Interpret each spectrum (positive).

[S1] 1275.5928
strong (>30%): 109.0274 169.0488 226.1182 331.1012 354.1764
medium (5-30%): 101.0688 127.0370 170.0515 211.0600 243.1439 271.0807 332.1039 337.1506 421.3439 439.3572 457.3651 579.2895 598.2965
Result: Likely Soyasaponin Af, CC(=O)OCC1OC(OC2C(O)COC(OC3C(O)C(C)(C)CC4C5=CCC6C7(C)CCC(OC8OC(C(=O)O)C(O)C(O)C8OC8OC(CO)C(O)C(O)C8O)C(C)(CO)C7CCC6(C)C5(C)CCC43C)C2O)C(OC(C)=O)C(OC(C)=O)C1OC(C)=O or a close isomer (C61H94O28, [M+H]+). It comes off at 6.6 min.
Possible structures for C61H94O28 [M+H]+ (probability): Soyasaponin Af, CC(=O)OCC1OC(OC2C(O)COC(OC3C(O)C(C)(C)CC4C5=CCC6C7(C)CCC(OC8OC(C(=O)O)C(O)C(O)C8OC8OC(CO)C(O)C(O)C8O)C(C)(CO)C7CCC6(C)C5(C)CCC43C)C2O)C(OC(C)=O)C(OC(C)=O)C1OC(C)=O: 45% | other: 55%
Annotated peaks: 109.0274 = C6H5O2+ | 169.0488 = C8H9O4+ | 211.0600 = C10H11O5+ | 226.1182 = C12H18O4+• | 271.0807 = C12H15O7+ | 331.1012 = C14H19O9+ | 337.1506 = C14H25O9+ | 421.3439 = C30H45O+ | 439.3572 = C30H47O2+ | 457.3651 = C30H49O3+

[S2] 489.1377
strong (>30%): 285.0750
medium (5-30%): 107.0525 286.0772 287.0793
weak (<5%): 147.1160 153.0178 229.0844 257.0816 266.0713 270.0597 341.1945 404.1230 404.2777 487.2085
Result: Ion C24H25O11+, likely [M+H]+ of C24H24O11; structure open. It comes off at 6.3 min.
Annotated peaks: 147.1160 = C11H15+ | 153.0178 = C7H5O4+ | 285.0750 = C16H13O5+

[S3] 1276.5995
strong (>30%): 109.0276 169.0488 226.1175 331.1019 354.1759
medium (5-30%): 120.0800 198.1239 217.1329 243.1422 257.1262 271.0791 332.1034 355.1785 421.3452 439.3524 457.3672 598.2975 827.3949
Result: Small ions: 120.0800 C8H10N+. Formula: undetermined. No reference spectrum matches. It comes off at 6.7 min.

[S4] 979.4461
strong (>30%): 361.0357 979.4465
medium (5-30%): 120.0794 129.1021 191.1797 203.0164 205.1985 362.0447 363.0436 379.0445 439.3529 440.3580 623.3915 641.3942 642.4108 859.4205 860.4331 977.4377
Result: Likely Betavulgaroside III, CC1(C)CCC2(C(=O)OC3OC(CO)C(O)C(O)C3O)CCC3(C)C(=CCC4C5(C)CCC(OC6OC(C(=O)O)C(O)C(OC(OCC(=O)O)C(O)C(=O)O)C6O)C(C)(C)C5CCC43C)C2C1 or a close isomer (C47H72O20, [M+Na]+). It comes off at 6.6 min.
Possible structures for C47H72O20 [M+Na]+ (probability): Betavulgaroside III, CC1(C)CCC2(C(=O)OC3OC(CO)C(O)C(O)C3O)CCC3(C)C(=CCC4C5(C)CCC(OC6OC(C(=O)O)C(O)C(OC(OCC(=O)O)C(O)C(=O)O)C6O)C(C)(C)C5CCC43C)C2C1: 73% | other: 27%
Annotated peaks: 191.1797 = C14H23+ | 859.4205 = C40H68NaO18+ loss of C7H4O2 | 979.4465 = C47H72NaO20+ precursor

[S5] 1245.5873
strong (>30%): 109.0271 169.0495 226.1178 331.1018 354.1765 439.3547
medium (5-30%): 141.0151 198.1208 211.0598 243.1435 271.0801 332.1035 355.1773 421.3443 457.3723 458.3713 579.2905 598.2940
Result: Ion C60H93O27+, likely [M+H]+ of C60H92O27; structure open. It comes off at 6.8 min.
Possible structures for C60H92O27 [M+H]+ (probability): Soyasaponin Ah, CC(=O)OCC1OC(OC2C(O)COC(OC3C(O)C(C)(C)CC4C5=CCC6C7(C)CCC(OC8OC(C(=O)O)C(O)C(O)C8OC8OCC(O)C(O)C8O)C(C)(CO)C7CCC6(C)C5(C)CCC43C)C2O)C(OC(C)=O)C(OC(C)=O)C1OC(C)=O: 13% | other: 87%
Annotated peaks: 109.0271 = C6H5O2+ | 169.0495 = C8H9O4+ | 211.0598 = C10H11O5+ | 226.1178 = C12H18O4+• | 271.0801 = C12H15O7+ | 331.1018 = C14H19O9+ | 421.3443 = C30H45O+ | 439.3547 = C30H47O2+ | 458.3713 = C30H50O3+•

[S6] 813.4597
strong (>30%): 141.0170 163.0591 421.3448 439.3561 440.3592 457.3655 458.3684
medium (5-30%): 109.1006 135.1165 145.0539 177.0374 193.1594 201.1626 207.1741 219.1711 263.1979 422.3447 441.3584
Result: [M+H]+ of C42H68O15; a weak lead is Kudzusaponin SA1, CC1(C)CC2C3=CCC4C5(C)CCC(OC6OC(C(=O)O)C(O)C(O)C6OC6OC(CO)C(O)C(O)C6O)C(C)(CO)C5CCC4(C)C3(C)CCC2(C)C(O)C1O or something close to it. It comes off at 6.7 min.
Possible structures for C42H68O15 [M+H]+ (probability): Kudzusaponin SA1, CC1(C)CC2C3=CCC4C5(C)CCC(OC6OC(C(=O)O)C(O)C(O)C6OC6OC(CO)C(O)C(O)C6O)C(C)(CO)C5CCC4(C)C3(C)CCC2(C)C(O)C1O: 35% | CC1(CO)CCC2(CO)C(O)CC3(C)C(=CCC4C5(C)CCC(OC6OC(C(=O)O)C(O)C(OC7OC(CO)C(O)C(O)C7O)C6O)C(C)(C)C5CCC43C)C2C1: 4% | CC1(CO)CC(O)C2(C)CCC3(C)C(=CCC4C5(C)CCC(OC6OC(C(=O)O)C(O)C(O)C6OC6OC(CO)C(O)C(O)C6O)C(C)(CO)C5CCC43C)C2C1: 4% | other: 57%
Annotated peaks: 109.1006 = C8H13+ | 135.1165 = C10H15+ | 141.0170 = C6H5O4+ | 163.0591 = C6H11O5+ | 177.0374 = C6H9O6+ | 193.1594 = C13H21O+ | 201.1626 = C15H21+ | 207.1741 = C14H23O+ | 263.1979 = C17H27O2+ | 421.3448 = C30H45O+ | 439.3561 = C30H47O2+ | 457.3655 = C30H49O3+

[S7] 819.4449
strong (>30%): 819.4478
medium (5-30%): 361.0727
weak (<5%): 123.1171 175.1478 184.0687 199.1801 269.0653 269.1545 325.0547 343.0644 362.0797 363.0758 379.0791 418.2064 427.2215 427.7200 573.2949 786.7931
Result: Best ion formula, uncertain: C42H68NaO14+. It comes off at 7.2 min.
Possible structures for C42H68O14 [M+Na]+ (probability): Soyasaponin III, CC1(C)CC(O)C2(C)CCC3(C)C(=CCC4C5(C)CCC(OC6OC(C(=O)O)C(O)C(O)C6OC6OC(CO)C(O)C(O)C6O)C(C)(CO)C5CCC43C)C2C1: 32% | other: 68%
Annotated peaks: 123.1171 = C9H15+ | 175.1478 = C13H19+ | 269.0653 = C12H13O7+ | 269.1545 = C18H21O2+ | 325.0547 = C14H13O9+ | 819.4478 = C42H68NaO14+ precursor

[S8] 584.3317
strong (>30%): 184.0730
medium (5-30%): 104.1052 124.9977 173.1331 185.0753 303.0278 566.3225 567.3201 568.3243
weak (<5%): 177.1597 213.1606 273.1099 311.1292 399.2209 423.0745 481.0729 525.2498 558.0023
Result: Tentatively the lipid PC 22:5 (C30H50NO8P, [M+H]+). It comes off at 7.4 min.
Annotated peaks: 173.1331 = C13H17+ | 184.0730 = C5H15NO4P+ | 566.3225 = C30H49NO7P+ loss of H2O

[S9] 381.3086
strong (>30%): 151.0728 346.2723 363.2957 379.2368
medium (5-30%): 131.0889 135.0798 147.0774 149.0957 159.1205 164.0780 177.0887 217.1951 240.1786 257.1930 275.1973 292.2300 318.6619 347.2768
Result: Neutral losses: H2O to 363.2957, H2O + NH3 to 346.2723. Formula: undetermined. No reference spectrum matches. It comes off at 6.8 min.

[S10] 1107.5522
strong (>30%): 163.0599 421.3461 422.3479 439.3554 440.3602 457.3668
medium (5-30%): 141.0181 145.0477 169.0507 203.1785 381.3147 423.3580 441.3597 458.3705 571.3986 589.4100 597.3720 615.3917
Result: [M+H]+ of C53H86O24; a weak lead is CC1(C)CC2C3=CCC4C5(C)CCC(OC6OC(C(=O)O)C(O)C(O)C6OC6OC(CO)C(O)C(O)C6O)C(C)(CO)C5CCC4(C)C3(C)CCC2(C)C(OC2OCC(O)C(O)C2OC2OC(CO)C(O)C(O)C2O)C1O or something close to it. It comes off at 6.4 min.
Possible structures for C53H86O24 [M+H]+ (probability): Soyasaponin A2, CC1(C)CC2C3=CCC4C5(C)CCC(OC6OC(C(=O)O)C(O)C(O)C6OC6OC(CO)C(O)C(O)C6O)C(C)(CO)C5CCC4(C)C3(C)CCC2(C)C(OC2OCC(O)C(OC3OC(CO)C(O)C(O)C3O)C2O)C1O: 30% | CC1(C)CC2C3=CCC4C5(C)CCC(OC6OC(C(=O)O)C(O)C(O)C6OC6OC(CO)C(O)C(O)C6O)C(C)(CO)C5CCC4(C)C3(C)CCC2(C)C(OC2OCC(O)C(O)C2OC2OC(CO)C(O)C(O)C2O)C1O: 15% | CC1(C)CC2C3=CCC4C5(C)CCC(OC6OC(C(=O)O)C(O)C(O)C6OC6OC(CO)C(O)C(O)C6OC6OC(CO)C(O)C(O)C6O)C(C)(CO)C5CCC4(C)C3(C)CCC2(C)C(OC2OCC(O)C(O)C2O)C1O: 10% | other: 45%
Annotated peaks: 141.0181 = C6H5O4+ | 145.0477 = C6H9O4+ | 163.0599 = C6H11O5+ | 203.1785 = C15H23+ | 381.3147 = C27H41O+ | 421.3461 = C30H45O+ | 423.3580 = C30H47O+ | 439.3554 = C30H47O2+ | 457.3668 = C30H49O3+

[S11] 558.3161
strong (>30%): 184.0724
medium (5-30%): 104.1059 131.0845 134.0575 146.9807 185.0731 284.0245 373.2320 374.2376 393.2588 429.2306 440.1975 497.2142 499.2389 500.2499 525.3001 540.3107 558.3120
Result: Best ion formula, uncertain: C28H49NO8P+. This scan alone may not settle the call. It comes off at 7.2 min.
Annotated peaks: 104.1059 = C5H14NO+ | 131.0845 = C10H11+ | 184.0724 = C5H15NO4P+ | 373.2320 = C16H38O7P+ loss of C12H11NO | 540.3107 = C28H47NO7P+ loss of H2O | 558.3120 = C28H49NO8P+ precursor

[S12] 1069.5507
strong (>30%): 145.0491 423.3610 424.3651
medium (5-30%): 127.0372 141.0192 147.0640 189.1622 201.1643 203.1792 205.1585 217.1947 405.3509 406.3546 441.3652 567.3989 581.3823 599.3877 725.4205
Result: Likely Soyasaponin bg, CC1=C(O)C(=O)CC(OC2CC(C)(C)CC3C4=CCC5C6(C)CCC(OC7OC(C(=O)O)C(O)C(O)C7OC7OC(CO)C(O)C(O)C7OC7OC(C)C(O)C(O)C7O)C(C)(CO)C6CCC5(C)C4(C)CCC23C)O1 or a close isomer (C54H84O21, [M+H]+). It comes off at 7.3 min.
Possible structures for C54H84O21 [M+H]+ (probability): Soyasaponin bg, CC1=C(O)C(=O)CC(OC2CC(C)(C)CC3C4=CCC5C6(C)CCC(OC7OC(C(=O)O)C(O)C(O)C7OC7OC(CO)C(O)C(O)C7OC7OC(C)C(O)C(O)C7O)C(C)(CO)C6CCC5(C)C4(C)CCC23C)O1: 71% | other: 29%
Annotated peaks: 145.0491 = C6H9O4+ | 147.0640 = C6H11O4+ | 189.1622 = C14H21+ | 201.1643 = C15H21+ | 203.1792 = C15H23+ | 205.1585 = C14H21O+ | 217.1947 = C16H25+ | 405.3509 = C30H45+ | 423.3610 = C30H47O+ | 599.3877 = C36H55O7+ | 725.4205 = C42H61O10+

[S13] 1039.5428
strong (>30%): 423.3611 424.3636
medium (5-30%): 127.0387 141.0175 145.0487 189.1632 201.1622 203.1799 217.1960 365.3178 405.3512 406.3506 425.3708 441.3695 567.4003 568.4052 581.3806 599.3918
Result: Likely 3-Rha(1-2)Ara(1-2)GluA-22-DDMP Soyasaponenol B (NMR), CC1=C(O)C(=O)CC(OC2CC(C)(C)CC3C4=CCC5C6(C)CCC(OC7OC(C(=O)O)C(O)C(O)C7OC7OCC(O)C(O)C7OC7OC(C)C(O)C(O)C7O)C(C)(CO)C6CCC5(C)C4(C)CCC23C)O1 or a close isomer (C53H82O20, [M+H]+). It comes off at 7.5 min.
Possible structures for C53H82O20 [M+H]+ (probability): 3-Rha(1-2)Ara(1-2)GluA-22-DDMP Soyasaponenol B (NMR), CC1=C(O)C(=O)CC(OC2CC(C)(C)CC3C4=CCC5C6(C)CCC(OC7OC(C(=O)O)C(O)C(O)C7OC7OCC(O)C(O)C7OC7OC(C)C(O)C(O)C7O)C(C)(CO)C6CCC5(C)C4(C)CCC23C)O1: 80% | other: 20%
Annotated peaks: 127.0387 = C6H7O3+ | 141.0175 = C6H5O4+ | 145.0487 = C6H9O4+ | 189.1632 = C14H21+ | 201.1622 = C15H21+ | 203.1799 = C15H23+ | 217.1960 = C16H25+ | 365.3178 = C27H41+ | 405.3512 = C30H45+ | 423.3611 = C30H47O+ | 441.3695 = C30H49O2+ | 581.3806 = C36H53O6+ | 599.3918 = C36H55O7+

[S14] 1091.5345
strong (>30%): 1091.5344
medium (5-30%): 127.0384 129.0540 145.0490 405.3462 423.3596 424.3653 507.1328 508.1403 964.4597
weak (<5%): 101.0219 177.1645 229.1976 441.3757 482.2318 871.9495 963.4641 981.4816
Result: Likely Soyasaponin bg, CC1=C(O)C(=O)CC(OC2CC(C)(C)CC3C4=CCC5C6(C)CCC(OC7OC(C(=O)O)C(O)C(O)C7OC7OC(CO)C(O)C(O)C7OC7OC(C)C(O)C(O)C7O)C(C)(CO)C6CCC5(C)C4(C)CCC23C)O1 or a close isomer (C54H84O21, [M+Na]+). It comes off at 7.3 min.
Possible structures for C54H84O21 [M+Na]+ (probability): Soyasaponin bg, CC1=C(O)C(=O)CC(OC2CC(C)(C)CC3C4=CCC5C6(C)CCC(OC7OC(C(=O)O)C(O)C(O)C7OC7OC(CO)C(O)C(O)C7OC7OC(C)C(O)C(O)C7O)C(C)(CO)C6CCC5(C)C4(C)CCC23C)O1: 82% | other: 18%
Annotated peaks: 101.0219 = C4H5O3+ | 127.0384 = C6H7O3+ | 129.0540 = C6H9O3+ | 145.0490 = C6H9O4+ | 177.1645 = C13H21+ | 1091.5344 = C54H84NaO21+ precursor

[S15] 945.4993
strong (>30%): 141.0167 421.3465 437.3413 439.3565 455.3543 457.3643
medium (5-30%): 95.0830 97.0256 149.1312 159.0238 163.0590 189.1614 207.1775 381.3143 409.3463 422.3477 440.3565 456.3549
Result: Ion C47H77O19+, likely [M+H]+ of C47H76O19; structure open. It comes off at 6.7 min.
Possible structures for C47H76O19 [M+H]+ (probability): Kudzusaponin SA2, CC1(C)CC2C3=CCC4C5(C)CCC(OC6OC(C(=O)O)C(O)C(O)C6OC6OC(CO)C(O)C(O)C6O)C(C)(CO)C5CCC4(C)C3(C)CCC2(C)C(OC2OCC(O)C(O)C2O)C1O: 39% | CC1(C)CC2C3=CCC4C5(C)CCC(OC6OC(C(=O)O)C(O)C(O)C6OC6OC(CO)C(O)C(O)C6O)C(C)(CO)C5CCC4(C)C3(C)CCC2(C)C(O)C1OC1OCC(O)C(O)C1O: 9% | CC1(C)CC2C3=CCC4C5(C)CCC(OC6OC(C(=O)O)C(O)C(O)C6O)C(C)(CO)C5CCC4(C)C3(C)CCC2(C)C(OC2OCC(O)C(OC3OC(CO)C(O)C(O)C3O)C2O)C1O: 6% | other: 46%
Annotated peaks: 141.0167 = C6H5O4+ | 149.1312 = C11H17+ | 163.0590 = C6H11O5+ | 381.3143 = C27H41O+ | 409.3463 = C29H45O+ | 421.3465 = C30H45O+ | 437.3413 = C30H45O2+ | 439.3565 = C30H47O2+ | 457.3643 = C30H49O3+

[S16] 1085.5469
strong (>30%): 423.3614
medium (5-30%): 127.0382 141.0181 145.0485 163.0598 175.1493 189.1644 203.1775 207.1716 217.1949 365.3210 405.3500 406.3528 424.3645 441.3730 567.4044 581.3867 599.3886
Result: [M+H]+ of C54H84O22; a weak lead is CC1=C(O)C(=O)CC(OC2CC(C)(C)CC3C4=CCC5C6(C)CCC(OC7OC(C(=O)O)C(O)C(O)C7OC7OC(CO)C(O)C(O)C7OC7OC(CO)C(O)C(O)C7O)C(C)(CO)C6CCC5(C)C4(C)CCC23C)O1 or something close to it. It comes off at 7.3 min.
Possible structures for C54H84O22 [M+H]+ (probability): CC1=C(O)C(=O)CC(OC2CC(C)(C)CC3C4=CCC5C6(C)CCC(OC7OC(C(=O)O)C(O)C(O)C7OC7OC(CO)C(O)C(O)C7OC7OC(CO)C(O)C(O)C7O)C(C)(CO)C6CCC5(C)C4(C)CCC23C)O1: 69% | CC1=C(O)C(=O)CC(OC23CCC(C)(C)CC2C2=CCC4C5(C)CCC(OC6OC(C(=O)O)C(O)C(O)C6OC6OC(CO)C(O)C(O)C6OC6OC(CO)C(O)C(O)C6O)C(C)(CO)C5CCC4(C)C2(C)CC3C)O1: 7% | other: 24%
Annotated peaks: 127.0382 = C6H7O3+ | 141.0181 = C6H5O4+ | 145.0485 = C6H9O4+ | 163.0598 = C6H11O5+ | 189.1644 = C14H21+ | 203.1775 = C15H23+ | 217.1949 = C16H25+ | 365.3210 = C27H41+ | 405.3500 = C30H45+ | 423.3614 = C30H47O+ | 441.3730 = C30H49O2+ | 599.3886 = C36H55O7+

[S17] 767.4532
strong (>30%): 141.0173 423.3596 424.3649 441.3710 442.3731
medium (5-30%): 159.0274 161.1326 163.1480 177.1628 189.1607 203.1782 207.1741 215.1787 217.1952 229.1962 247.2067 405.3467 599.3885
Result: Likely Soyasaponin IV, CC1(C)CC(O)C2(C)CCC3(C)C(=CCC4C5(C)CCC(OC6OC(C(=O)O)C(O)C(O)C6OC6OCC(O)C(O)C6O)C(C)(CO)C5CCC43C)C2C1 or a close isomer (C41H66O13, [M+H]+). It comes off at 7.2 min.
Possible structures for C41H66O13 [M+H]+ (probability): Soyasaponin IV, CC1(C)CC(O)C2(C)CCC3(C)C(=CCC4C5(C)CCC(OC6OC(C(=O)O)C(O)C(O)C6OC6OCC(O)C(O)C6O)C(C)(CO)C5CCC43C)C2C1: 31% | CC1(C)CC(O)C2(C)CCC3(C)C(=CCC4C5(C)CCC(OC6OC(C(=O)O)C(O)C(O)C6OC6OC(CO)C(O)C6O)C(C)(CO)C5CCC43C)C2C1: 5% | other: 64%
Annotated peaks: 141.0173 = C6H5O4+ | 159.0274 = C6H7O5+ | 161.1326 = C12H17+ | 163.1480 = C12H19+ | 177.1628 = C13H21+ | 203.1782 = C15H23+ | 207.1741 = C14H23O+ | 215.1787 = C16H23+ | 217.1952 = C16H25+ | 247.2067 = C17H27O+ | 423.3596 = C30H47O+ | 441.3710 = C30H49O2+ | 599.3885 = C36H55O7+ loss of C5H12O6

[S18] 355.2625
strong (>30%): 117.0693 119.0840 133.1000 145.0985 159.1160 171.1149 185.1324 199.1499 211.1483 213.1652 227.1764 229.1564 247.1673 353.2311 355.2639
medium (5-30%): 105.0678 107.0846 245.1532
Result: The ion is C24H35O2+. It comes off at 6.8 min.
Annotated peaks: 107.0846 = C8H11+ | 117.0693 = C9H9+ | 119.0840 = C9H11+ | 133.1000 = C10H13+ | 159.1160 = C12H15+ loss of C12H20O2 | 171.1149 = C13H15+ loss of C11H20O2 | 185.1324 = C14H17+ loss of C10H18O2 | 211.1483 = C16H19+ loss of C8H16O2 | 229.1564 = C16H21O+ loss of C8H14O | 245.1532 = C16H21O2+ loss of C8H14 | 247.1673 = C16H23O2+ loss of C8H12 | 355.2639 = C24H35O2+ precursor

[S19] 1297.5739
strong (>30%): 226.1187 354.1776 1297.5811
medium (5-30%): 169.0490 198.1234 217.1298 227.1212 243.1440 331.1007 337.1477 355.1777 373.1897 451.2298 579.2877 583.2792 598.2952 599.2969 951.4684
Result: Likely Soyasaponin Af, CC(=O)OCC1OC(OC2C(O)COC(OC3C(O)C(C)(C)CC4C5=CCC6C7(C)CCC(OC8OC(C(=O)O)C(O)C(O)C8OC8OC(CO)C(O)C(O)C8O)C(C)(CO)C7CCC6(C)C5(C)CCC43C)C2O)C(OC(C)=O)C(OC(C)=O)C1OC(C)=O or a close isomer (C61H94O28, [M+Na]+). This ion alone may not settle the call. It comes off at 6.7 min.
Annotated peaks: 169.0490 = C8H9O4+ | 226.1187 = C12H18O4+• | 354.1776 = C20H27NaO4+• | 1297.5811 = C61H94NaO28+ precursor

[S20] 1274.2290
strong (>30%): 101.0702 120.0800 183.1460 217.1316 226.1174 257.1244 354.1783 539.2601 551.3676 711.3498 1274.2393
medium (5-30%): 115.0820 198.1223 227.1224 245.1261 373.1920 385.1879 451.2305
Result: Small ions: 120.0800 C8H10N+, 101.0702 C4H9N2O+. Commonly read as 120.0800 (phenylalanine immonium), though other structures fit. Formula: undetermined. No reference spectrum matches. It comes off at 6.3 min.

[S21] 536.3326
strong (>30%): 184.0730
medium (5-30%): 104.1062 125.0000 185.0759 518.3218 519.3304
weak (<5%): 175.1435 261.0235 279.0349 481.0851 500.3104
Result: Ion C26H51NO8P+, likely [M+H]+ of C26H50NO8P; structure open. It comes off at 7.1 min.
Annotated peaks: 104.1062 = C5H14NO+ | 125.0000 = C2H6O4P+ | 184.0730 = C5H15NO4P+ | 518.3218 = C26H49NO7P+ loss of H2O

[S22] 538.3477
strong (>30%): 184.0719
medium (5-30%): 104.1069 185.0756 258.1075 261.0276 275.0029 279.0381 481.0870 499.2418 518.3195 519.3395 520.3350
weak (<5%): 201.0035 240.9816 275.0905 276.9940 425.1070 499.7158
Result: Ion C26H53NO8P+, likely [M+H]+ of C26H52NO8P; structure open. It comes off at 7.2 min.
Annotated peaks: 104.1069 = C5H14NO+ | 184.0719 = C5H15NO4P+ | 258.1075 = C8H21NO6P+ | 520.3350 = C26H51NO7P+ loss of H2O

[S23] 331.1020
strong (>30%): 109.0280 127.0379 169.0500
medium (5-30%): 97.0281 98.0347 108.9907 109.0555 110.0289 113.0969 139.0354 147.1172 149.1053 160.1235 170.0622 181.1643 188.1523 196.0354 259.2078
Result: Ion C14H19O9+, likely [M+H]+ of C14H18O9; structure open. It comes off at 6.4 min.
Annotated peaks: 97.0281 = C5H5O2+ | 109.0280 = C6H5O2+ | 113.0969 = C7H13O+ | 127.0379 = C6H7O3+ | 147.1172 = C11H15+ loss of C3H4O9 | 169.0500 = C8H9O4+ loss of C6H10O5

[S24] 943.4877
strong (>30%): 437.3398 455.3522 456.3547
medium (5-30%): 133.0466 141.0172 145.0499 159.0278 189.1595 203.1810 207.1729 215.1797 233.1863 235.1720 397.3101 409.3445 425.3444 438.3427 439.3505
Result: Best ion formula, uncertain: C47H75O19+. This scan alone may not settle the call. It comes off at 6.6 min.
Annotated peaks: 141.0172 = C6H5O4+ | 145.0499 = C6H9O4+ | 159.0278 = C6H7O5+ | 207.1729 = C14H23O+ | 215.1797 = C16H23+ | 397.3101 = C27H41O2+ | 409.3445 = C29H45O+ | 437.3398 = C30H45O2+ | 455.3522 = C30H47O3+

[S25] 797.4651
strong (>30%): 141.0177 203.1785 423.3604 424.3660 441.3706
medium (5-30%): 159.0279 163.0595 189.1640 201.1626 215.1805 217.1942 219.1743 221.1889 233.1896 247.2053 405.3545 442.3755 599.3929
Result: [M+H]+ of C42H68O14; a weak lead is Soyasaponin III, CC1(C)CC(O)C2(C)CCC3(C)C(=CCC4C5(C)CCC(OC6OC(C(=O)O)C(O)C(O)C6OC6OC(CO)C(O)C(O)C6O)C(C)(CO)C5CCC43C)C2C1 or something close to it. Class: Prenol lipids. It comes off at 7.1 min.
Possible structures for C42H68O14 [M+H]+ (probability): Soyasaponin III, CC1(C)CC(O)C2(C)CCC3(C)C(=CCC4C5(C)CCC(OC6OC(C(=O)O)C(O)C(O)C6OC6OC(CO)C(O)C(O)C6O)C(C)(CO)C5CCC43C)C2C1: 68% | CC1(C)CC2C3=CCC4C5(C)CCC(OC6OC(C(=O)O)C(O)C(O)C6OC6OC(CO)C(O)C(O)C6O)C(C)(CO)C5CCC4(C)C3(C)CCC2(C)CC1O: 7% | other: 25%
Annotated peaks: 141.0177 = C6H5O4+ | 159.0279 = C6H7O5+ | 163.0595 = C6H11O5+ | 189.1640 = C14H21+ | 201.1626 = C15H21+ | 203.1785 = C15H23+ | 217.1942 = C16H25+ | 219.1743 = C15H23O+ | 221.1889 = C15H25O+ | 233.1896 = C16H25O+ | 247.2053 = C17H27O+ | 405.3545 = C23H49O5+ | 423.3604 = C30H47O+ | 441.3706 = C30H49O2+ | 599.3929 = C36H55O7+ loss of C6H14O7

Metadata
Study organism: Mus musculus
Mass spectrometer: maXis
Preparation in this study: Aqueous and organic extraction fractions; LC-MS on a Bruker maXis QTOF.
Extract: aqueous
Material: chow diet
Data set: Mouse dataset
